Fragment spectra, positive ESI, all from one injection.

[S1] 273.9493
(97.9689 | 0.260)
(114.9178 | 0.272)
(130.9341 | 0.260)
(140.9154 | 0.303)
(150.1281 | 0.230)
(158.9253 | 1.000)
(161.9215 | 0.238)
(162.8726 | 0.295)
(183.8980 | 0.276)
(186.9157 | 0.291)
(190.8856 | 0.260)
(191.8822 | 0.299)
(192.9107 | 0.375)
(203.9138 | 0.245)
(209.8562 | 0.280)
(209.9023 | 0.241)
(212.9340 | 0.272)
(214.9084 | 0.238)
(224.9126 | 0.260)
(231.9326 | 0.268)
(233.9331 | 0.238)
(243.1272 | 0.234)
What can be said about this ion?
Reads as inorganic or metal-containing ion. Retention time: 13.3 min.

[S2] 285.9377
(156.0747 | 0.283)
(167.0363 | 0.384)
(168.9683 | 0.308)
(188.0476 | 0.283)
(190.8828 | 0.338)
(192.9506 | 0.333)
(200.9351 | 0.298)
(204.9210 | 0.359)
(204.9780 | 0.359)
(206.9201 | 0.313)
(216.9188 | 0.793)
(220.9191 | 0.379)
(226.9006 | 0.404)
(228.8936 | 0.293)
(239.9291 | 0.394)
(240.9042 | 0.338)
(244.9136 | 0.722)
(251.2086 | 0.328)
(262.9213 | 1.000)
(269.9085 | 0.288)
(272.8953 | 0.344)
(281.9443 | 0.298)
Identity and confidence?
Reads as inorganic or metal-containing ion. Retention time: 13.5 min.

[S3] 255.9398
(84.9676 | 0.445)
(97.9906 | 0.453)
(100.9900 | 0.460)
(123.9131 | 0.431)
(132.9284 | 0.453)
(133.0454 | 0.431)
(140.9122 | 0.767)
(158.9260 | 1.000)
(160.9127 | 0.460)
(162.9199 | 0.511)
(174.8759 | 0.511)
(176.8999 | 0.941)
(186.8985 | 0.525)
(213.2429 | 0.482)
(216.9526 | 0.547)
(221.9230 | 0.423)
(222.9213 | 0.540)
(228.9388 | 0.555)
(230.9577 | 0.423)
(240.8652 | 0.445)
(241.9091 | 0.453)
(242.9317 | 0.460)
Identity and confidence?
Reads as inorganic or metal-containing ion. Retention time: 13.4 min.

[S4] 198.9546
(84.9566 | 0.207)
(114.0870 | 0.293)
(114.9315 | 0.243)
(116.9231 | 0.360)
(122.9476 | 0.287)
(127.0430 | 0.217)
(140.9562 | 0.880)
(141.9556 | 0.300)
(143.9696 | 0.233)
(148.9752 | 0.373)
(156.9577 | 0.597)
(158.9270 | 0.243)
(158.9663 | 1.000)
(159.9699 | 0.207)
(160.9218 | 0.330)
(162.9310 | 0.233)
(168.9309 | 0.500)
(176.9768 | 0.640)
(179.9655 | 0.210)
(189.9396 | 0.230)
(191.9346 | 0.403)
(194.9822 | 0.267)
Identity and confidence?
Reads as inorganic or metal-containing ion. Retention time: 13.4 min.

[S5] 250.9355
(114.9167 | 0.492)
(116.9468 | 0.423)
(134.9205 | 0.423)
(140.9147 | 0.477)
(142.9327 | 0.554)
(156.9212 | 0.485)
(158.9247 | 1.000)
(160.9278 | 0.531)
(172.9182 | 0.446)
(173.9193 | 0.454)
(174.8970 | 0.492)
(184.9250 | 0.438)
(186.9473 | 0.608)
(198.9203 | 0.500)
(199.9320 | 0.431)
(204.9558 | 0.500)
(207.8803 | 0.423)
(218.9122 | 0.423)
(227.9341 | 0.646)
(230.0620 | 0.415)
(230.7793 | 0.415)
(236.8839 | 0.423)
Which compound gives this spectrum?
Reads as inorganic or metal-containing ion. Retention time: 13.3 min.

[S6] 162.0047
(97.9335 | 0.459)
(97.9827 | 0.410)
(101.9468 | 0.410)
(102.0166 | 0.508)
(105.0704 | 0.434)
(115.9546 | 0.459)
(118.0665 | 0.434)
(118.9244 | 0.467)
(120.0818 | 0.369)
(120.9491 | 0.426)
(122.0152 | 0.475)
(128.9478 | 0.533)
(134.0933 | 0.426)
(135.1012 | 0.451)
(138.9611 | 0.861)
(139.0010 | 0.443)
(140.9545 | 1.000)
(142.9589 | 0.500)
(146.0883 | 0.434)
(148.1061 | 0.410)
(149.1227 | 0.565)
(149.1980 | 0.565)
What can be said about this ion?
Unassigned. Retention time: 13.4 min.

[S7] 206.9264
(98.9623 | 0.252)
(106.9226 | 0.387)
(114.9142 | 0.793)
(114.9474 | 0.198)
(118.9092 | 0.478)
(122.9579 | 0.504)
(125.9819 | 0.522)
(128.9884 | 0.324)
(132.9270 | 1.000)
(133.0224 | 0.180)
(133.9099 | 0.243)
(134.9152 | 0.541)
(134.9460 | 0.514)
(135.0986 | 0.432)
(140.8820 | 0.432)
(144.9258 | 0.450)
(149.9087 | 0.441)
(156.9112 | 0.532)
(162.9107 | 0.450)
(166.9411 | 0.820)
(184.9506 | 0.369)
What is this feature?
Reads as inorganic or metal-containing ion. Retention time: 13.3 min.

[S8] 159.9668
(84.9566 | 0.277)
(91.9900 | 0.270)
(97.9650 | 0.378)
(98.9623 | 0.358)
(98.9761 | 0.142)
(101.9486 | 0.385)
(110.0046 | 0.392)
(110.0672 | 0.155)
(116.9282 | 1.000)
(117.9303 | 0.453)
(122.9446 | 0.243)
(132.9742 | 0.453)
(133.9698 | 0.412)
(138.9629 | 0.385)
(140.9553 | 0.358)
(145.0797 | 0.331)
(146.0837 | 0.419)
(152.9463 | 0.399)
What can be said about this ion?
Reads as inorganic or metal-containing ion. Retention time: 13.3 min.

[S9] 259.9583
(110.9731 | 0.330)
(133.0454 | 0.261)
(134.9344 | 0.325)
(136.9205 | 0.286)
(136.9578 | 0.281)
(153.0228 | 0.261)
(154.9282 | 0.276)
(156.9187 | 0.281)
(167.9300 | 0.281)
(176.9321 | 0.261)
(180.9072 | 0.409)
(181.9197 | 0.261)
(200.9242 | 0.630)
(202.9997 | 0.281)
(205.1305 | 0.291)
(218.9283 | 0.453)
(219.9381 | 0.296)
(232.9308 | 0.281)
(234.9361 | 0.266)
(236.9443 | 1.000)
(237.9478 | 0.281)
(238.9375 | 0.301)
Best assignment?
Reads as inorganic or metal-containing ion. Retention time: 13.6 min.

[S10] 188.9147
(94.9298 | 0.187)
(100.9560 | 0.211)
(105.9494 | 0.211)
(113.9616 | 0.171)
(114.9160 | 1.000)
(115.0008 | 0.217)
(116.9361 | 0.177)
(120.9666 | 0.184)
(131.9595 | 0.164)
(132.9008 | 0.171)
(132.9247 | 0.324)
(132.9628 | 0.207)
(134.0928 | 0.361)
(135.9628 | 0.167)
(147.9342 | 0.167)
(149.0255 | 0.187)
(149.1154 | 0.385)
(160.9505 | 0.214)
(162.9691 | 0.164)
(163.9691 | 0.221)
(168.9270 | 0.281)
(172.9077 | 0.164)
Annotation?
Reads as inorganic or metal-containing ion. Retention time: 13.4 min.

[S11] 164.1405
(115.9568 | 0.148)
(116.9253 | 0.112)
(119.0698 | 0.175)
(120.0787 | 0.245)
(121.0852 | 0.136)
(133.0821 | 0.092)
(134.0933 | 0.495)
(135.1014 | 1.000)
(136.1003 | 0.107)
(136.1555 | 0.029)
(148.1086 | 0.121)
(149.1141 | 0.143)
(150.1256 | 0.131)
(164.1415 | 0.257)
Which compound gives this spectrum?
Formula candidates: C6H18N3O2+ (score 0.15, explains 51%). Retention time: 13.2 min.

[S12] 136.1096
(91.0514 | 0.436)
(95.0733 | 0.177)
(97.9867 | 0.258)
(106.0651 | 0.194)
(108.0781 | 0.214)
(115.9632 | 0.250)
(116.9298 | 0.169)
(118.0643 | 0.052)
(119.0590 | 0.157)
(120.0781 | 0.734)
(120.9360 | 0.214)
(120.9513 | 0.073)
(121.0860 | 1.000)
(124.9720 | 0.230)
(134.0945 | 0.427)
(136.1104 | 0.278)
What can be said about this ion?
Precursor loses C2H4 to 108.0781, C2H7N to 91.0514. Retention time: 13.6 min.

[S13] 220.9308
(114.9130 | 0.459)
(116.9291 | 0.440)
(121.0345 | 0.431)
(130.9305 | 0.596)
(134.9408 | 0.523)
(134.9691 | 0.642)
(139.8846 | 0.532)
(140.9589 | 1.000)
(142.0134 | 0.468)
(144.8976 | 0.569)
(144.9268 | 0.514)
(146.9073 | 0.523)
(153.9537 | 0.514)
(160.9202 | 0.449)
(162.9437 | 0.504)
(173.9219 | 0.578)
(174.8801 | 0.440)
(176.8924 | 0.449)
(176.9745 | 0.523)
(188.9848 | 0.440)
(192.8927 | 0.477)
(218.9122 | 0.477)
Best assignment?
Reads as inorganic or metal-containing ion. Retention time: 13.3 min.

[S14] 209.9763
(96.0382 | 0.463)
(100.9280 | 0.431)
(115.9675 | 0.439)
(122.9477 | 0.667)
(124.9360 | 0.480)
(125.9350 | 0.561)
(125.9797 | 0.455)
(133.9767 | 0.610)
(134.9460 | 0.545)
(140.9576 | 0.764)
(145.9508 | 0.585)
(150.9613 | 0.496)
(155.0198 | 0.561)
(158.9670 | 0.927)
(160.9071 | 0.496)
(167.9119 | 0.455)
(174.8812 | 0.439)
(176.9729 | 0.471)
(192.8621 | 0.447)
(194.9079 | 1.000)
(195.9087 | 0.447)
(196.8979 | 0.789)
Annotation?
Reads as inorganic or metal-containing ion. Retention time: 13.6 min.

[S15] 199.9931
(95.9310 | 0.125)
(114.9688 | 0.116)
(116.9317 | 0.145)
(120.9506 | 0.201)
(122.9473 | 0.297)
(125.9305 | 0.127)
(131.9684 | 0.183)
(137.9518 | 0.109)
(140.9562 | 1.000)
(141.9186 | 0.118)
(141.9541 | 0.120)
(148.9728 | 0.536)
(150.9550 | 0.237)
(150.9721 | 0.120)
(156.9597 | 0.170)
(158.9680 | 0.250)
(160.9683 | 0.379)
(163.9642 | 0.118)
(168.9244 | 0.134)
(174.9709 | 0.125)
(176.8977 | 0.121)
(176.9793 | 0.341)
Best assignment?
Reads as inorganic or metal-containing ion. Retention time: 13.5 min.

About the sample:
Mass spectrometer: maXis
Run type: blank
Title: CF sinusitis samples
Tags: cystic fibrosis, sinusitis, sputum
